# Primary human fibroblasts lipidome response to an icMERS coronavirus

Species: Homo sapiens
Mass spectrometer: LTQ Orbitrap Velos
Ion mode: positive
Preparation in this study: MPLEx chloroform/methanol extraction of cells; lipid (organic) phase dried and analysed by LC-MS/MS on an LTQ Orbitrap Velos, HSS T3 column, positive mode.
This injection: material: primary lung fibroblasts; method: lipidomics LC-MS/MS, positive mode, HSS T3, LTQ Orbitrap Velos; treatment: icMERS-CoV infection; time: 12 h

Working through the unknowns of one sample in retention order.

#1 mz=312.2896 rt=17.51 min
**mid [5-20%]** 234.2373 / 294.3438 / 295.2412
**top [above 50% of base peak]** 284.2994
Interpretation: Ion formula C19H38NO2+; adduct and structure open. Much of the strong signal is not assigned to this ion.

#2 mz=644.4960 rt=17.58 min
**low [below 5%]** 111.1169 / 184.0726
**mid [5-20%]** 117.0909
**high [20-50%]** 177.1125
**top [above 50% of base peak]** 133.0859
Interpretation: [M+NH4]+ of C32H66O11; a weak lead is CCCCCCCCCCCCOCCOCCOCCOCCOCCOCCOCCOCCOCCOCCO or something close to it. Class: Organooxygen compounds. (p = 0.55).
Possible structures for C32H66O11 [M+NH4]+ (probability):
- CCCCCCCCCCCCOCCOCCOCCOCCOCCOCCOCCOCCOCCOCCO: 0.55
- none of these: 0.45
Fragment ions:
- 111.1169 = C8H15+
- 117.0909 = C6H13O2+
- 133.0859 = C6H13O3+
- 177.1125 = C8H17O4+

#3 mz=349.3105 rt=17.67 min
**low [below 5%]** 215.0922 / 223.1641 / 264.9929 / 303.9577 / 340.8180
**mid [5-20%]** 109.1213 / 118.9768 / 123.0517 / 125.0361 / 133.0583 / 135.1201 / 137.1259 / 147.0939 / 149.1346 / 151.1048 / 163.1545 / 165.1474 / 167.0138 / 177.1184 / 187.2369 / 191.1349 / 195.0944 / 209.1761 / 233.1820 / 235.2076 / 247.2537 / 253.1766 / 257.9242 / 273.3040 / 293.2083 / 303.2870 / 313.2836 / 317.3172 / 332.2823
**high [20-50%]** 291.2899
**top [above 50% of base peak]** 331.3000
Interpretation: Ion formula probably C23H41O2+. Much of the strong signal is not assigned to this ion.

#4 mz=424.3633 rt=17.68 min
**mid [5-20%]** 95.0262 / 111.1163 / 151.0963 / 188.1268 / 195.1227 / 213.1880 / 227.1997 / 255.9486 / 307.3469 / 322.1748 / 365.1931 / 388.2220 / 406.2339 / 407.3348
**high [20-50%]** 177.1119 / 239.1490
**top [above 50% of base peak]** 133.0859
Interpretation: Likely Laureth-5, CCCCCCCCCCCCOCCOCCOCCOCCOCCO or a close isomer (C22H46O6, [M+NH4]+). Class: Organooxygen compounds. (p = 0.89).
Possible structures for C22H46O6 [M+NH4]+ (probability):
- Laureth-5, CCCCCCCCCCCCOCCOCCOCCOCCOCCO: 0.39
- none of these: 0.61
Fragment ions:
- 111.1163 = C8H15+
- 151.0963 = C6H15O4+
- 195.1227 = C8H19O5+
- 227.1997 = C14H27O2+
- 239.1490 = C10H23O6+
- 407.3348 = C22H47O6+

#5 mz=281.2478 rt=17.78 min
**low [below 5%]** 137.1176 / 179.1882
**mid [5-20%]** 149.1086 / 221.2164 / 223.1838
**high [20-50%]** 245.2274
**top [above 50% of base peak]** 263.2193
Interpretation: Ion formula C18H33O2+; adduct and structure open. A better scan would help confirm this. Much of the strong signal is not assigned to this ion.

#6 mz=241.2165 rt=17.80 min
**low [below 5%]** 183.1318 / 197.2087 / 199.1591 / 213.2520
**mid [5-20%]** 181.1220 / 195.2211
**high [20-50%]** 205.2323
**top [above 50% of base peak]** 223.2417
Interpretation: Ion formula C15H29O2+; adduct and structure open. A better scan would help confirm this. Much of the strong signal is not assigned to this ion.

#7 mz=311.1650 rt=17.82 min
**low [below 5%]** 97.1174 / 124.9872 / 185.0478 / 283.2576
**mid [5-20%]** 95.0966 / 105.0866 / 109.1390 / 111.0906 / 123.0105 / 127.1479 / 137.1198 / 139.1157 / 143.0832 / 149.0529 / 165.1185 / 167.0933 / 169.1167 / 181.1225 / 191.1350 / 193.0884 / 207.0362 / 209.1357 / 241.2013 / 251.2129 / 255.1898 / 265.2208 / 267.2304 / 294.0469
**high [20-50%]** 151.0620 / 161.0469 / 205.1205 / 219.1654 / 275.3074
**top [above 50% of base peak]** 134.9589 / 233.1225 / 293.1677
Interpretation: Ion formula C20H23O3+; adduct and structure open. A better scan would help confirm this. Much of the strong signal is not assigned to this ion.

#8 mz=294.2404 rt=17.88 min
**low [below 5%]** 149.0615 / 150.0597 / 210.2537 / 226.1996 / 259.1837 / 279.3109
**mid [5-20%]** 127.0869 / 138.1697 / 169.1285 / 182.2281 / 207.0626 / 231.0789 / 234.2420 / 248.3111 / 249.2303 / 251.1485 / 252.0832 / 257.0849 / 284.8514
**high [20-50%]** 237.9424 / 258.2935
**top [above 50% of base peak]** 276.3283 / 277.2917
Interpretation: Ion formula C16H33NNaO2+; adduct and structure open. Another ion of the same compound would help confirm this. Much of the strong signal is not assigned to this ion.

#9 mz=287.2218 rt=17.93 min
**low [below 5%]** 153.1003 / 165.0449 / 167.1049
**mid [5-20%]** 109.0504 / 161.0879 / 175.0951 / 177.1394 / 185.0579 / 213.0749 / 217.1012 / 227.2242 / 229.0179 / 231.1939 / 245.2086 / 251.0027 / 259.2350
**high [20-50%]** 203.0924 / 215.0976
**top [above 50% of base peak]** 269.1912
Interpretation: Ion formula probably C16H31O4+. A better scan would help confirm this. Much of the strong signal is not assigned to this ion.

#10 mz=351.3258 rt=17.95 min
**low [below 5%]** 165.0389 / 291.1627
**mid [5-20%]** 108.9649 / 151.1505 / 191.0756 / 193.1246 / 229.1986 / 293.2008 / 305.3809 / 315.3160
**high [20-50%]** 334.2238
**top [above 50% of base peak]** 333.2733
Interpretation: Ion formula probably C23H43O2+. A better scan would help confirm this. Much of the strong signal is not assigned to this ion.

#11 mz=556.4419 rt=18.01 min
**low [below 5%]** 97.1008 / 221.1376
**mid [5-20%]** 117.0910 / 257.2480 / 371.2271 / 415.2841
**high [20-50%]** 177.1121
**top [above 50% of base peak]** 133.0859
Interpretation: [M+NH4]+ of C28H58O9; a weak lead is Octaethylene glycol monododecyl ether, CCCCCCCCCCCCOCCOCCOCCOCCOCCOCCOCCOCCO or something close to it. Class: Organooxygen compounds. (p = 0.59).
Possible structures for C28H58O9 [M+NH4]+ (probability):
- Octaethylene glycol monododecyl ether, CCCCCCCCCCCCOCCOCCOCCOCCOCCOCCOCCOCCO: 0.59
- none of these: 0.41
Fragment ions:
- 97.1008 = C7H13+
- 117.0910 = C6H13O2+
- 133.0859 = C6H13O3+
- 177.1121 = C8H17O4+
- 221.1376 = C10H21O5+
- 257.2480 = C16H33O2+
- 371.2271 = C16H35O9+

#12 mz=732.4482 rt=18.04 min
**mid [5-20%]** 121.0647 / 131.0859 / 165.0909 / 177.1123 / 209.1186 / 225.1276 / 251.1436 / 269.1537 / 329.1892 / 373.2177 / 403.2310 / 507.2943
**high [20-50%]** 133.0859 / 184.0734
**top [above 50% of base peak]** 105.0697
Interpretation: By mass alone: 133.0859 C6H13O3+, 131.0859 C10H11+, 121.0647 C8H9O+, 105.0697 C8H9+. Possible markers: 133.0859 (polyethylene glycol unit).

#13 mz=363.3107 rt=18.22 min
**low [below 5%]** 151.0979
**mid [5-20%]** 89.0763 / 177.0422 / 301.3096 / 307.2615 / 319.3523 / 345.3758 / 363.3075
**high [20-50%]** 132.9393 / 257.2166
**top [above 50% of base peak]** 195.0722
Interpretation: Ion formula C20H43O5+; adduct and structure open. A better scan would help confirm this. Much of the strong signal is not assigned to this ion.

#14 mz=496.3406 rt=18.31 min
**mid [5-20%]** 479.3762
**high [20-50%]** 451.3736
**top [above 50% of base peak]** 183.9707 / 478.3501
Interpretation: Ion formula probably C24H51NO7P+. A better scan would help confirm this. Much of the strong signal is not assigned to this ion.

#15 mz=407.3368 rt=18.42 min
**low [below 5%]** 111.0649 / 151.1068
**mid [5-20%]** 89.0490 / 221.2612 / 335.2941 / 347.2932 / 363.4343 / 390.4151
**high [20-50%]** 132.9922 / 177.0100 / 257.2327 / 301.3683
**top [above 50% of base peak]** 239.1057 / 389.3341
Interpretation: Ion formula C22H47O6+; adduct and structure open. A better scan would help confirm this. Much of the strong signal is not assigned to this ion.

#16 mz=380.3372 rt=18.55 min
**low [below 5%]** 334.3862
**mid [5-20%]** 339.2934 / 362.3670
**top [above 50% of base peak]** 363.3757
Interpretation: Ion formula probably C20H46NO5+. Another ion of the same compound would help confirm this. Much of the strong signal is not assigned to this ion.
